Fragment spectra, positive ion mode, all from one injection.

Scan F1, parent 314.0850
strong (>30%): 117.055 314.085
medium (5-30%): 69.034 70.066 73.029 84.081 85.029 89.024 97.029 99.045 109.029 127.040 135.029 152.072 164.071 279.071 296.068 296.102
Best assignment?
Best ion formula, uncertain: C11H17NNaO8+. Another ion of the same compound would help confirm this. Estimated probability 0.83. It comes off at 0.8 min.

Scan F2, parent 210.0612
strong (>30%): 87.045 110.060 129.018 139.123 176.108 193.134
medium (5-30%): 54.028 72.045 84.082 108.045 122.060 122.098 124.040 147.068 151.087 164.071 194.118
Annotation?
The ion is C6H12NO7+. This scan alone may not settle the call. Some main peaks are unassigned, so the spectrum may be mixed. It comes off at 0.8 min.

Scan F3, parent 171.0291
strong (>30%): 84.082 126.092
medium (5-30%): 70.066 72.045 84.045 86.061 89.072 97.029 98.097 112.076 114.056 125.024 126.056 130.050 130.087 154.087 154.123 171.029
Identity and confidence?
Mass differences fit CH2O2 to 125.024, C2H2O3 to 97.029. Fragments with one fitting formula: 125.024 C6H5O3+, 97.029 C5H5O2+. It comes off at 0.8 min.

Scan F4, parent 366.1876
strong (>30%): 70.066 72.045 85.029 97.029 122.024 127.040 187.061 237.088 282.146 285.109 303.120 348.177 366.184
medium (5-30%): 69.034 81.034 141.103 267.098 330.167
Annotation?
Fragments: 303.120 C12H19N2O7+, 282.146 C13H20N3O4+, 237.088 C11H13N2O4+. Best ion formula, uncertain: C14H28N3O8+. Estimated probability 0.61. It comes off at 0.8 min.

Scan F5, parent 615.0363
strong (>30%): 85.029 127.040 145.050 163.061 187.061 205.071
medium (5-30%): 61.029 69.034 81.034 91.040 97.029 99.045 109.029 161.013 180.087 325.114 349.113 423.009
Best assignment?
Fragments with one fitting formula: 127.040 C6H7O3+, 109.029 C6H5O2+, 99.045 C5H7O2+, 97.029 C5H5O2+, 91.040 C3H7O3+, 85.029 C4H5O2+, 81.034 C5H5O+, 69.034 C4H5O+. It comes off at 0.8 min.

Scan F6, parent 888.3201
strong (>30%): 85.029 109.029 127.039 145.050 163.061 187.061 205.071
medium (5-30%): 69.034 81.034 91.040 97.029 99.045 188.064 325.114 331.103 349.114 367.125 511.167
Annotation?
C32H58NO27+; most likely C32H54O27 as [M+NH4]+. No structure assigned. Estimated probability 0.86. It comes off at 0.8 min.

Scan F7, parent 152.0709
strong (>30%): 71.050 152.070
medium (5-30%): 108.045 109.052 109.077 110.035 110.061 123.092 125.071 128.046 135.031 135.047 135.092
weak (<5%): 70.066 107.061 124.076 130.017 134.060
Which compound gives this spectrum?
The ion is C8H10NO2+. It comes off at 0.8 min.

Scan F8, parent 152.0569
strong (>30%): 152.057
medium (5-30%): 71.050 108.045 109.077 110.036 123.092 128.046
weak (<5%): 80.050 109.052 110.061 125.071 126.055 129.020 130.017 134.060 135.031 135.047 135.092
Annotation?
Assigned ions: 135.031 C5H3N4O+, 110.036 C4H4N3O+, 109.052 C4H5N4+. The ion is C5H6N5O+. It comes off at 0.8 min.

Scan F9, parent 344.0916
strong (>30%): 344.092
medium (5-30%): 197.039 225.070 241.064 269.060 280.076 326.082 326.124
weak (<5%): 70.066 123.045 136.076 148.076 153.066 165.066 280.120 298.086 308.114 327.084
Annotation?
Main product ions: 326.082 C13H16N3O5S+, 269.060 C11H13N2O4S+, 225.070 C10H13N2O2S+, 197.039 C8H9N2O2S+. Best ion formula, uncertain: C13H18N3O6S+. Estimated probability 0.72. It comes off at 0.8 min.

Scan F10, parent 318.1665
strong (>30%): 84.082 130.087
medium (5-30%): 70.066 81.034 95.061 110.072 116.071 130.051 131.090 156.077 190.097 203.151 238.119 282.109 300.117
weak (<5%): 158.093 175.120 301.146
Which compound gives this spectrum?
Best ion formula, uncertain: C13H24N3O6+. Estimated probability 0.65. It comes off at 0.9 min.

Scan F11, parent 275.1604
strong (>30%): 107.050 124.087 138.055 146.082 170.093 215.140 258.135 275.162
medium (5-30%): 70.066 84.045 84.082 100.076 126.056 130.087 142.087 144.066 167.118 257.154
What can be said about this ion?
Mass differences fit NH3 to 258.135, C2H4O2 to 215.140. Fragments with one fitting formula: 146.082 C6H12NO3+, 142.087 C7H12NO2+, 126.056 C6H8NO2+, 124.087 C6H10N3+, 107.050 C7H7O+, 84.082 C5H10N+, 84.045 C4H6NO+, 70.066 C4H8N+. Possible markers: 84.082 (lysine or pipecolate immonium), 84.045 (glutamate or glutamine fragment), 70.066 (proline immonium). It comes off at 0.9 min.

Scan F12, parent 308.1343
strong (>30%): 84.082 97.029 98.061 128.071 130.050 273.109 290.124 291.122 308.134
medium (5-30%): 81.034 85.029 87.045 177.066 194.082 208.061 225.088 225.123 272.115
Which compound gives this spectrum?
Mass differences fit H2O to 290.124, 2 H2O to 272.115, C6H12O6 to 128.071. Fragments with one fitting formula: 130.050 C5H8NO3+, 128.071 C6H10NO2+, 98.061 C5H8NO+, 97.029 C5H5O2+, 87.045 C4H7O2+, 85.029 C4H5O2+, 84.082 C5H10N+, 81.034 C5H5O+. Possible markers: 84.082 (lysine or pipecolate immonium). It comes off at 0.9 min.

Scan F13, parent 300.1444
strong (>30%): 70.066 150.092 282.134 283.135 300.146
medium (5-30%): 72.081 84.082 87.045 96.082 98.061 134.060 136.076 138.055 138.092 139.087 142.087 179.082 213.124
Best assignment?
Main product ions: 150.092 C9H12NO+, 134.060 C8H8NO+, 84.082 C5H10N+, 70.066 C4H8N+. C14H22NO6+; most likely C14H21NO6 as [M+H]+. No structure assigned. Estimated probability 0.88. It comes off at 0.9 min.

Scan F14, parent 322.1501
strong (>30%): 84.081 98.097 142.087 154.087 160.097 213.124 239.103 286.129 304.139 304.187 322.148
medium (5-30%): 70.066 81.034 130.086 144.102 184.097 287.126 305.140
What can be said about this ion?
Mass differences fit H2O to 304.139, 2 H2O to 286.129, C6H10O5 to 160.097, C6H12O6 to 142.087. Fragments with one fitting formula: 160.097 C7H14NO3+, 154.087 C8H12NO2+, 142.087 C7H12NO2+, 98.097 C6H12N+, 84.081 C5H10N+, 81.034 C5H5O+, 70.066 C4H8N+. Possible markers: 84.081 (lysine or pipecolate immonium), 70.066 (proline immonium). It comes off at 0.9 min.

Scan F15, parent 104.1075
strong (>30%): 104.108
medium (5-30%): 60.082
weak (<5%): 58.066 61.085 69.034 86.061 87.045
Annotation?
Assigned ions: 60.082 C3H10N+, 58.066 C3H8N+. Tentatively Choline, C[N+](C)(C)CCO or a related isomer (C5H14NO, [M]+). Likely class: Organonitrogen compounds. Estimated probability 0.66. It comes off at 0.9 min.
Structure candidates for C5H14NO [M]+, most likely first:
0.46 Choline, C[N+](C)(C)CCO
0.54 something else

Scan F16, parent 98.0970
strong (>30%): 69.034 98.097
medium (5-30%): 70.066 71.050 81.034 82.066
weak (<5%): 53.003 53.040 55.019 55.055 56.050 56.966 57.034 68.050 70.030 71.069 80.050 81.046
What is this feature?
C6H12N+; most likely C6H11N as [M+H]+. No structure assigned. It comes off at 0.9 min.

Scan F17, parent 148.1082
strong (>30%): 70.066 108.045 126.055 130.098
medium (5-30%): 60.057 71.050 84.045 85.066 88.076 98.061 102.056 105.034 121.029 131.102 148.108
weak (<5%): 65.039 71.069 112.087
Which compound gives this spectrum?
Main product ions: 130.098 C5H12N3O+, 70.066 C4H8N+. C5H14N3O2+; most likely C5H13N3O2 as [M+H]+. No structure assigned. It comes off at 0.9 min.

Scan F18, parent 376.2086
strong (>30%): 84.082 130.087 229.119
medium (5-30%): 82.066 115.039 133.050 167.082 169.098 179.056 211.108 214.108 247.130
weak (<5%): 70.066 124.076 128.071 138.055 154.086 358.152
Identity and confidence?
Tentative formulas, best first: C16H30N3O7+ (score 0.55, explains 87%). Fragments with one fitting formula: 169.098 C8H13N2O2+, 167.082 C8H11N2O2+, 130.087 C6H12NO2+, 115.039 C5H7O3+, 84.082 C5H10N+, 82.066 C5H8N+. Possible markers: 84.082 (lysine or pipecolate immonium). It comes off at 0.9 min.

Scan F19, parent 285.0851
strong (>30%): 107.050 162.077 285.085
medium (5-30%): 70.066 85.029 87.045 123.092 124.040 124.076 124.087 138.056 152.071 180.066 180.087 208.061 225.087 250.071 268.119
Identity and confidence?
Tentative formulas, best first: C8H18N2O7P+ (score 0.10, explains 73%). Fragments with one fitting formula: 152.071 C8H10NO2+, 138.056 C7H8NO2+, 124.076 C7H10NO+, 124.040 C6H6NO2+, 123.092 C7H11N2+, 107.050 C7H7O+, 85.029 C4H5O2+, 70.066 C4H8N+. It comes off at 0.9 min.

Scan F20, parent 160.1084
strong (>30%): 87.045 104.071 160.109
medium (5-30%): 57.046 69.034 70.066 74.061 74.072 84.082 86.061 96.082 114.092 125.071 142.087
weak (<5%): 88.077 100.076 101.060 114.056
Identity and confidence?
Fragment formulas: 104.071 C4H10NO2+, 87.045 C4H7O2+. [M+H]+ of C6H13N3O2; best candidate, uncertain: 4-[(N'-methylcarbamimidoyl)amino]butanoic acid, CN=C(N)NCCCC(=O)O. Estimated probability 0.58. It comes off at 1.0 min.
Structure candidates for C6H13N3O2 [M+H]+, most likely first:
0.58 4-[(N'-methylcarbamimidoyl)amino]butanoic acid, CN=C(N)NCCCC(=O)O
0.42 something else

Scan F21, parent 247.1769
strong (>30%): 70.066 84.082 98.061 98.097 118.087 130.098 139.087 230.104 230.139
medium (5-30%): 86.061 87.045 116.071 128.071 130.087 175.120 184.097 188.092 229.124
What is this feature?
Fragments with one fitting formula: 139.087 C7H11N2O+, 130.098 C5H12N3O+, 118.087 C5H12NO2+, 116.071 C5H10NO2+, 98.097 C6H12N+, 98.061 C5H8NO+, 84.082 C5H10N+, 70.066 C4H8N+. Possible markers: 84.082 (lysine or pipecolate immonium), 70.066 (proline immonium). It comes off at 1.0 min.

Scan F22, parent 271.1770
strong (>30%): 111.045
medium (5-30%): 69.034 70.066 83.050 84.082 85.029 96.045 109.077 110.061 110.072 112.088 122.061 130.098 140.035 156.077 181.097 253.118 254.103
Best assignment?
Tentative formulas, best first: C12H23N4O3+ (score 0.47, explains 84%). Fragments with one fitting formula: 130.098 C5H12N3O+, 122.061 C7H8NO+, 110.072 C5H8N3+, 110.061 C6H8NO+, 109.077 C6H9N2+, 84.082 C5H10N+, 83.050 C5H7O+, 70.066 C4H8N+. Possible markers: 70.066 (proline immonium). It comes off at 1.0 min.

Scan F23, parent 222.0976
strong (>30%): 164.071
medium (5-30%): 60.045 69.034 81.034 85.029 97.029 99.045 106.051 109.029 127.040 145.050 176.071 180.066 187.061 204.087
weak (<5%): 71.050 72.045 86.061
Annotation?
Main product ions: 127.040 C6H7O3+, 97.029 C5H5O2+, 85.029 C4H5O2+. The ion is C8H16NO6+. Estimated probability 0.97. It comes off at 1.0 min.

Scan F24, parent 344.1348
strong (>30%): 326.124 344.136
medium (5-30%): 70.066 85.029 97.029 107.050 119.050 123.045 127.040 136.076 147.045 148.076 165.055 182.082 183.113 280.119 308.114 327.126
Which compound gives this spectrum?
[M+H]+ of C15H21NO8; probably N-Fructosyl tyrosine, O=C(O)C(Cc1ccc(O)cc1)NCC1(O)OC(CO)C(O)C1O or a near isomer. Likely class: Carboxylic acids and derivatives. Estimated probability 0.80. It comes off at 1.0 min.
Structure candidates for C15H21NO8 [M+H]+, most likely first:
0.19 N-(1-deoxy-fructopyranos-1-yl)-tyrosine betaine, O=C(O)C(Cc1ccc(O)cc1)NCC1(O)OCC(O)C(O)C1O
0.19 N-Fructosyl tyrosine, O=C(O)C(Cc1ccc(O)cc1)NCC1(O)OC(CO)C(O)C1O
0.03 NC(Cc1ccc(O)cc1)C(=O)OCC1OC(O)(CO)C(O)C1O
0.59 something else

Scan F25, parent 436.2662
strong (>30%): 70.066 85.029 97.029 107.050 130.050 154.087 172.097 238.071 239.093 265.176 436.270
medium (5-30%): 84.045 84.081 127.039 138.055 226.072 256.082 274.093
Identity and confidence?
Fragments with one fitting formula: 172.097 C8H14NO3+, 154.087 C8H12NO2+, 130.050 C5H8NO3+, 107.050 C7H7O+, 97.029 C5H5O2+, 85.029 C4H5O2+, 84.081 C5H10N+, 84.045 C4H6NO+. Possible markers: 84.081 (lysine or pipecolate immonium), 84.045 (glutamate or glutamine fragment). It comes off at 1.0 min.

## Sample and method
Species: Cyrtopodium glutiniferum
Instrument: Q Exactive Plus
Preparation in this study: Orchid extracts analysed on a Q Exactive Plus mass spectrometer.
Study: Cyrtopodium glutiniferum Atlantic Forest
